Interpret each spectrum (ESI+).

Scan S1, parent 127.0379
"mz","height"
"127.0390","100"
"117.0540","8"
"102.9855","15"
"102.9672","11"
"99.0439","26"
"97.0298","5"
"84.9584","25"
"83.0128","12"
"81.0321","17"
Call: The ion is C6H7O3+. A better scan would help confirm this. RT 615 s.

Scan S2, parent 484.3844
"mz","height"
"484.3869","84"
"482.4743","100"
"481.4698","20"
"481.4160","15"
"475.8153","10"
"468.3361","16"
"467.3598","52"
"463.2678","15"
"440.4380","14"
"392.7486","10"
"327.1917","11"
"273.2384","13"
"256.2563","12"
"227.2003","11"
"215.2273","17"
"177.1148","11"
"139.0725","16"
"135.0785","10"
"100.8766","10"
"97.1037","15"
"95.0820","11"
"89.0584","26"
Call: Mass differences fit NH3 to 467.3598. Small ions: 89.0584 C4H9O2+. RT 619 s.

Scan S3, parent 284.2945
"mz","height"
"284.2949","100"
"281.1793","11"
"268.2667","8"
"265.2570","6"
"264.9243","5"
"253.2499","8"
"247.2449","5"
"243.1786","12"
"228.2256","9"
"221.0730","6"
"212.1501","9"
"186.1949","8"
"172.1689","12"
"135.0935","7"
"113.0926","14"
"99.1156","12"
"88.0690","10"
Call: Tentative composition C18H38NO+. RT 623 s.

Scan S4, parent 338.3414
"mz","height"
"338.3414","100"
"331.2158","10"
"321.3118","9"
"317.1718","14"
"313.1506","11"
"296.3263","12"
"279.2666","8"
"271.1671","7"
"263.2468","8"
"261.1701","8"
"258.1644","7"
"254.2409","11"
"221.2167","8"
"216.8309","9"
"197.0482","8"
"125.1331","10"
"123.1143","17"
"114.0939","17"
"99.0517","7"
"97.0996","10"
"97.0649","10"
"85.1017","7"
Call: Tentative composition C22H44NO+. This spectrum alone may not be enough to confirm it. RT 624 s.

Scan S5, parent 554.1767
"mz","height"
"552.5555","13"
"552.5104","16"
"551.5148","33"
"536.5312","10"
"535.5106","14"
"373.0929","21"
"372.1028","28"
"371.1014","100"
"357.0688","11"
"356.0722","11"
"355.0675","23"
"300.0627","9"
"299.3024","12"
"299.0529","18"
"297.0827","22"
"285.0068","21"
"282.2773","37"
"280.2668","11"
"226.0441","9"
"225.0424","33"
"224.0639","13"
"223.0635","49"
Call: Reads as siloxane background ion. A better scan would help confirm this. RT 625 s.

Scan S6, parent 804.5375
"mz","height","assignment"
"804.5410","51","precursor"
"802.6671","16",""
"802.5279","9",""
"801.6571","13",""
"800.6547","11",""
"789.5460","5",""
"621.5383","14",""
"620.5407","22",""
"619.5289","60","C39H71O5+"
"605.5433","7",""
"604.5447","8",""
"603.5368","26","C39H71O4+"
"353.2699","6","C21H37O4+"
"341.3083","11",""
"337.2765","6",""
"279.2267","8",""
"251.2405","9",""
"233.2274","6","C17H29+"
"185.0748","7",""
"184.0732","100","C5H15NO4P+"
"169.1256","6",""
"155.0052","5",""
Call: Likely the lipid PS 36:2;O (C42H78NO11P, [M+H]+). RT 631 s.

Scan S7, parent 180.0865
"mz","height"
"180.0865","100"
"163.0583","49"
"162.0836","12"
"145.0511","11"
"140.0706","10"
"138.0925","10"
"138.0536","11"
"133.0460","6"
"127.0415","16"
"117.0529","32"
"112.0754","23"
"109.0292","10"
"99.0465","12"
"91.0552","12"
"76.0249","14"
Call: The ion is C6H14NO5+. RT 633 s.

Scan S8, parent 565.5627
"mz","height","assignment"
"565.5684","88","precursor"
"563.5029","8",""
"563.4496","8",""
"562.5369","20",""
"549.0110","5",""
"478.3315","6",""
"328.3428","6",""
"327.3373","19","C20H43N2O+"
"320.7441","5",""
"311.3189","22",""
"311.2899","12",""
"310.3116","95","C20H40NO+"
"309.3319","27",""
"300.3080","7",""
"299.3038","26","C18H39N2O+"
"298.3500","8",""
"296.3306","5","C20H42N+"
"294.2399","9","C18H32NO2+"
"291.2076","5",""
"283.2833","37",""
"282.2804","100","C18H36NO+"
"281.2979","31",""
Call: [M+H]+ of C36H72N2O2; a weak lead is N-[2-(hexadecanoylamino)ethyl]octadecanamide, CCCCCCCCCCCCCCCCCC(=O)NCCNC(=O)CCCCCCCCCCCCCCC or something close to it. RT 634 s.
Possible structures for C36H72N2O2 [M+H]+ (probability): 0.41 N-[2-(hexadecanoylamino)ethyl]octadecanamide, CCCCCCCCCCCCCCCCCC(=O)NCCNC(=O)CCCCCCCCCCCCCCC; 0.59 not listed

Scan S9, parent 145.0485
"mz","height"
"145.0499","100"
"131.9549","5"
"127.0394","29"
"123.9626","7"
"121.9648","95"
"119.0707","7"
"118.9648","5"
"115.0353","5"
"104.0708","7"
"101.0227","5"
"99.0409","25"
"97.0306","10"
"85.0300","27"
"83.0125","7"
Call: Small ions: 83.0125 C4H3O2+. RT 639 s.

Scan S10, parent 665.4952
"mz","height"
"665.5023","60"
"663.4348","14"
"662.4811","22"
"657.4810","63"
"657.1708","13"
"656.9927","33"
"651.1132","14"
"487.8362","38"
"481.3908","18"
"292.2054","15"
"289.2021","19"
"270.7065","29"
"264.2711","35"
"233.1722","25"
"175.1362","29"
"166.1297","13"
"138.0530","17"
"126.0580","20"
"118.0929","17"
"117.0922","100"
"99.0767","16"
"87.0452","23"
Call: Small ions: 117.0922 C6H13O2+, 87.0452 C4H7O2+. RT 645 s.

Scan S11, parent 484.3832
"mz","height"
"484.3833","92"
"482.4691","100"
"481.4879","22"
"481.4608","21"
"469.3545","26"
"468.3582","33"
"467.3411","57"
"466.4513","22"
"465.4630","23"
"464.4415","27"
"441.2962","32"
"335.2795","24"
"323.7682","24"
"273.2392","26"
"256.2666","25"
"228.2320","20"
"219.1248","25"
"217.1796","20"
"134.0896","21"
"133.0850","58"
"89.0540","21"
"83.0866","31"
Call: Small ions: 83.0866 C6H11+. RT 647 s.

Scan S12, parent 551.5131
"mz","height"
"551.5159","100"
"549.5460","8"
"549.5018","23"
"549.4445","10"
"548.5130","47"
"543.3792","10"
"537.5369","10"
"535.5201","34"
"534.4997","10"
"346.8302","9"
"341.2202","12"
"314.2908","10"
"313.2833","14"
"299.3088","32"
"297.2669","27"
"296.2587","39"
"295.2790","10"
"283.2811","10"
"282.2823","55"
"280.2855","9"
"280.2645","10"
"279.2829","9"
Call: Unassigned. RT 651 s.

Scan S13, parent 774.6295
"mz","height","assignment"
"774.6357","30","precursor"
"772.6232","15",""
"771.6052","6",""
"633.5746","4",""
"407.3003","4",""
"357.7673","5",""
"291.2216","4",""
"242.2024","5",""
"233.1744","6","C12H25O4+"
"184.0724","100","C5H15NO4P+"
"175.1312","10","C9H19O3+"
"117.0913","13","C6H13O2+"
"99.0780","6",""
Call: Likely the lipid PC O-36:1 (C44H88NO7P, [M+H]+). A better scan would help confirm this. RT 652 s.

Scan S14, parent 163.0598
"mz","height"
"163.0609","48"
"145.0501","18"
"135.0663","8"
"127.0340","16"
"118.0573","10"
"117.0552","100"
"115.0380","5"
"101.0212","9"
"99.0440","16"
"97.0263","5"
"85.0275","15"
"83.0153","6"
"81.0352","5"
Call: Mass differences fit H2O to 145.0501, CH2O2 to 117.0552, CH2O2 + H2O to 99.0440. Tentative formulas, best first: C6H11O5+, score 0.86. Top candidate: [M+H]+ of C6H10O5. Assuming C6H11O5+: main product ions: 145.0501 C6H9O4+, 135.0663 C5H11O4+, 117.0552 C5H9O3+, 115.0380 C5H7O3+, 99.0440 C5H7O2+, 85.0275 C4H5O2+. RT 654 s.

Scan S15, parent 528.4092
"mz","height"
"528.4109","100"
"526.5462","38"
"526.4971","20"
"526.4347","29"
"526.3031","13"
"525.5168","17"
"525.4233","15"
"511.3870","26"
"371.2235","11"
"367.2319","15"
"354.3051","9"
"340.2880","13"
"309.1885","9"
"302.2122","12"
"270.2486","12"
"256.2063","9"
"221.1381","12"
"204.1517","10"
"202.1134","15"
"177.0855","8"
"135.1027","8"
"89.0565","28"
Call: Tentative composition C26H58NO9+. This spectrum alone may not be enough to confirm it. Much of the strong signal is not assigned to this ion. RT 657 s.

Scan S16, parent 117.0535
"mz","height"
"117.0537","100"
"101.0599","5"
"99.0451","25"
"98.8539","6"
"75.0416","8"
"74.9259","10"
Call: Tentative composition C5H9O3+. A better scan would help confirm this. RT 660 s.

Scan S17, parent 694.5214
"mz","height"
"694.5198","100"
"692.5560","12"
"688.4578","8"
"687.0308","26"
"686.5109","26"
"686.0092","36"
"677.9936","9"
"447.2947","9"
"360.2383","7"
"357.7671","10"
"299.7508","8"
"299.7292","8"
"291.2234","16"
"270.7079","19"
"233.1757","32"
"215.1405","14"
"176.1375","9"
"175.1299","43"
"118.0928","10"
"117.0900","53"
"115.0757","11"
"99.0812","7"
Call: Small ions: 99.0812 C6H11O+. RT 667 s.

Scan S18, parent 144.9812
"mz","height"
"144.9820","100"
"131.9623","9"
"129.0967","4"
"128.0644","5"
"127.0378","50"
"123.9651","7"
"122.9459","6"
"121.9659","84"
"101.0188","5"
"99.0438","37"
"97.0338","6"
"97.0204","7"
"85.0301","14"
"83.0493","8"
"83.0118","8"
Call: Reads as inorganic or metal-containing ion. RT 670 s.

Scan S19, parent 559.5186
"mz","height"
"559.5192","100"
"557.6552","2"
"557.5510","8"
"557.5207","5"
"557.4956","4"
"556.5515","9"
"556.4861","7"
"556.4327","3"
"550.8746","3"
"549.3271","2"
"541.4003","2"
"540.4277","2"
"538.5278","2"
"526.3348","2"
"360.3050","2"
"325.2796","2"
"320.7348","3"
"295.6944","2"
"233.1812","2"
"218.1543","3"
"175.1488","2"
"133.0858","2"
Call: The ion is C34H68N2NaO2+. This ion alone may not settle the call. RT 670 s.

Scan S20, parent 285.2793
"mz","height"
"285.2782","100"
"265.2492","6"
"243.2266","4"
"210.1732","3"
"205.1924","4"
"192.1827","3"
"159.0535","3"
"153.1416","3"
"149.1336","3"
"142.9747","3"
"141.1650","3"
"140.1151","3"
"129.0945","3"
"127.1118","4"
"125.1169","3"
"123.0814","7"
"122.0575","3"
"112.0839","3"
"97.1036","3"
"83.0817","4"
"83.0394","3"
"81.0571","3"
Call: Tentative composition C18H37O2+. RT 672 s.

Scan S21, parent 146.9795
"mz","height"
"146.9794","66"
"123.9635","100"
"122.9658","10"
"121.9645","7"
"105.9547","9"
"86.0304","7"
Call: Reads as inorganic or metal-containing ion. RT 673 s.

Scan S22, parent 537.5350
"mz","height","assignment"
"537.5356","100","precursor"
"535.5142","4",""
"534.5038","8",""
"311.2962","5","C20H39O2+"
"300.3129","4",""
"299.3049","20","C18H39N2O+"
"283.2799","21",""
"282.2799","79","C18H36NO+"
"281.2952","18","C18H37N2+"
"256.2626","4","C16H34NO+"
Call: [M+H]+ of C34H68N2O2; a weak lead is N-[2-(hexadecanoylamino)ethyl]hexadecanamide, CCCCCCCCCCCCCCCC(=O)NCCNC(=O)CCCCCCCCCCCCCCC or something close to it. Class: Fatty Acyls. RT 674 s.
Possible structures for C34H68N2O2 [M+H]+ (probability): 0.39 N-[2-(hexadecanoylamino)ethyl]hexadecanamide, CCCCCCCCCCCCCCCC(=O)NCCNC(=O)CCCCCCCCCCCCCCC; 0.61 not listed

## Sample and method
Species: Homo sapiens
Instrument: maXis
Run details: blank injection
Study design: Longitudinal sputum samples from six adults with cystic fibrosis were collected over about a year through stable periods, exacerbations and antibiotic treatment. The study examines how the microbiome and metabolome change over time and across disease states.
Clinical group: cystic fibrosis
Material: sputum
Method: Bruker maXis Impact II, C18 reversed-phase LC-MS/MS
Extract: ethyl acetate and methanol
Title: Longitudinal CF Sputum Samples
Tags: Cystic Fibrosis
